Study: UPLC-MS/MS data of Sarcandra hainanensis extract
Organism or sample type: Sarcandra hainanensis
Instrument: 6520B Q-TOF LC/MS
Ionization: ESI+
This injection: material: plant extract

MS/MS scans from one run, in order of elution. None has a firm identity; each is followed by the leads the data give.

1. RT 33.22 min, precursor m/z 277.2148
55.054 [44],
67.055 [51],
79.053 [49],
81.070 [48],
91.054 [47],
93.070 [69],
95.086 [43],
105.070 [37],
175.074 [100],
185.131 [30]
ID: The ion is C18H29O2+. (p = 1.00).
Peaks: 55.054: C4H7+ | 67.055: C5H7+ | 79.053: C6H7+ | 81.070: C6H9+ | 91.054: C7H7+ | 93.070: C7H9+ | 95.086: C7H11+ | 105.070: C8H9+

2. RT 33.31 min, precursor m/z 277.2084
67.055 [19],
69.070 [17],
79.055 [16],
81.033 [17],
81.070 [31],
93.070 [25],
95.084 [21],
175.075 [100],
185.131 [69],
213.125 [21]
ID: Low-mass fragments fit 69.070 C5H9+, 67.055 C5H7+.

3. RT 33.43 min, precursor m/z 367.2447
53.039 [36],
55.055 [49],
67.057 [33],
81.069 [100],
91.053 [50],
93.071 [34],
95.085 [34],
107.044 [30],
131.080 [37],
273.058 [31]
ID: Ion C21H35O5+, likely [M+H]+ of C21H34O5; structure open.

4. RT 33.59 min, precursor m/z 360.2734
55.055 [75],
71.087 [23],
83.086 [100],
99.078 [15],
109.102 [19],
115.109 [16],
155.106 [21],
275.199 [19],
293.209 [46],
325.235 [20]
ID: Ion C19H38NO5+, likely [M+NH4]+ of C19H34O5; structure open. A better scan would help confirm this. (p = 0.75).
Peaks: 55.055: C4H7+ | 83.086: C6H11+ | 109.102: C8H13+ | 155.106: C9H15O2+ | 275.199: C18H27O2+ | 293.209: C18H29O3+ | 325.235: C19H33O4+

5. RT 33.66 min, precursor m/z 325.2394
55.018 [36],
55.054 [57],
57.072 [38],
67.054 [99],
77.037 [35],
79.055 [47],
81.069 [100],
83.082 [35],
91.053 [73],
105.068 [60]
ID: Low-mass fragments fit 79.055 C6H7+, 67.054 C5H7+, 55.054 C4H7+, 55.018 C3H3O+.

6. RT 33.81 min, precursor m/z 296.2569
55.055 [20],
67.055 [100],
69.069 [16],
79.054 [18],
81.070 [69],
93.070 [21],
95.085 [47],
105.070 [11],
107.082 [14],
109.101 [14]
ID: The ion is C18H34NO2+. A better scan would help confirm this. (p = 0.97).
Peaks: 55.055: C4H7+ | 67.055: C5H7+ | 69.069: C5H9+ | 79.054: C6H7+ | 81.070: C6H9+ | 93.070: C7H9+ | 95.085: C7H11+ | 105.070: C8H9+ | 109.101: C8H13+

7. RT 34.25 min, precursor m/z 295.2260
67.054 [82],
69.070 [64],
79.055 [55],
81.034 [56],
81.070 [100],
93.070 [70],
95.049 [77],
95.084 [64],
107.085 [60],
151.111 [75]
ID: Ion C18H31O3+, likely [M+H]+ of C18H30O3; structure open. (p = 0.98).
Peaks: 67.054: C5H7+ | 69.070: C5H9+ | 79.055: C6H7+ | 81.034: C5H5O+ | 81.070: C6H9+ | 93.070: C7H9+ | 95.049: C6H7O+ | 95.084: C7H11+ | 107.085: C8H11+ | 151.111: C10H15O+

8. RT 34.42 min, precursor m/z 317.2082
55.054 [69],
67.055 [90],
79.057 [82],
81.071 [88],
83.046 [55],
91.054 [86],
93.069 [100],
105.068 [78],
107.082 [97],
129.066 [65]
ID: The ion is C20H29O3+. Some main peaks are unassigned, so the spectrum may be mixed.

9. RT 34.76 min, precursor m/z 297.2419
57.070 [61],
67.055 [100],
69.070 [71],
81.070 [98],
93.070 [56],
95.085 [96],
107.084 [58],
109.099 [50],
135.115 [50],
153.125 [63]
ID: Tentatively the lipid FA 18:1;O2 (C18H34O4, [M+H-H2O]+). (p = 0.53).
Peaks: 57.070: C4H9+ | 67.055: C5H7+ | 69.070: C5H9+ | 81.070: C6H9+ | 93.070: C7H9+ | 95.085: C7H11+ | 107.084: C8H11+ | 109.099: C8H13+ | 135.115: C10H15+ | 153.125: C10H17O+

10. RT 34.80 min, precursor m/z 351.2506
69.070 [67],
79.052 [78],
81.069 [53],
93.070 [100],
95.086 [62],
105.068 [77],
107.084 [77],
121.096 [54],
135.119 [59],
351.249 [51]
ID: Best ion formula, uncertain: C19H36NaO4+. This ion alone may not settle the call. (p = 0.78).
Peaks: 69.070: C5H9+ | 81.069: C6H9+ | 93.070: C7H9+ | 95.086: C7H11+ | 351.249: precursor

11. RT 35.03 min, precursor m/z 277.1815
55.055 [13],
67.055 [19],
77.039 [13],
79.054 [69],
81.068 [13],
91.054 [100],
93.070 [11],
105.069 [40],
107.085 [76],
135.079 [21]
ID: Best ion formula, uncertain: C14H29O3S+. This spectrum alone may not be enough to confirm it. (p = 0.51).
Peaks: 55.055: C4H7+ | 67.055: C5H7+ | 77.039: C6H5+ | 79.054: C6H7+ | 81.068: C6H9+ | 91.054: C7H7+ | 93.070: C7H9+ | 105.069: C8H9+ | 107.085: C8H11+ | 135.079: C9H11O+

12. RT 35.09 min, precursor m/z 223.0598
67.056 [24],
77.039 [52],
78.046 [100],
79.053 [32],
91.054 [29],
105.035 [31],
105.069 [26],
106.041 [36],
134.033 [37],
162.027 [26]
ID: Tentatively Fraxidin, COc1cc2ccc(=O)oc2c(O)c1OC or a related isomer (C11H10O5, [M+H]+). Class: Coumarins and derivatives. (p = 0.64).
Peaks: 77.039: C6H5+ | 79.053: C6H7+ | 91.054: C7H7+ | 105.069: C8H9+
Structure candidates for C11H10O5 [M+H]+, most likely first: Fraxidin, COc1cc2ccc(=O)oc2c(O)c1OC, p=6% | Isofraxidin, COc1cc2ccc(=O)oc2c(OC)c1O, p=6% | none of these, p=88%

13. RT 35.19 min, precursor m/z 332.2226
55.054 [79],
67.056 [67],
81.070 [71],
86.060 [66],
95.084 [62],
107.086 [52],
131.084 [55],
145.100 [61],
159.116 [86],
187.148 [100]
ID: Low-mass fragments fit 159.116 C12H15+, 107.086 C8H11+, 86.060 C4H8NO+, 81.070 C6H9+, 55.054 C4H7+. Tentative formulas, best first: C17H34NO3S+, score 0.33; C20H30NO3+, score 0.20.

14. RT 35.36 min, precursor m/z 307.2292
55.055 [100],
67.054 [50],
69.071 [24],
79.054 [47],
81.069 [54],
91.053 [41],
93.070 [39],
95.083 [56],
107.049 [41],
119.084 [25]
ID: Low-mass fragments fit 93.070 C7H9+, 69.071 C5H9+, 55.055 C4H7+.

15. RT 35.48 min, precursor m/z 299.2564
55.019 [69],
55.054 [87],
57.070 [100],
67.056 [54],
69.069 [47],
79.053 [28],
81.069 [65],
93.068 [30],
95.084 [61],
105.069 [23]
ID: Ion C18H35O3+, likely [M+H]+ of C18H34O3; structure open. (p = 0.82).
Peaks: 55.019: C3H3O+ | 55.054: C4H7+ | 57.070: C4H9+ | 69.069: C5H9+ | 79.053: C6H7+ | 81.069: C6H9+ | 93.068: C7H9+ | 95.084: C7H11+ | 105.069: C8H9+
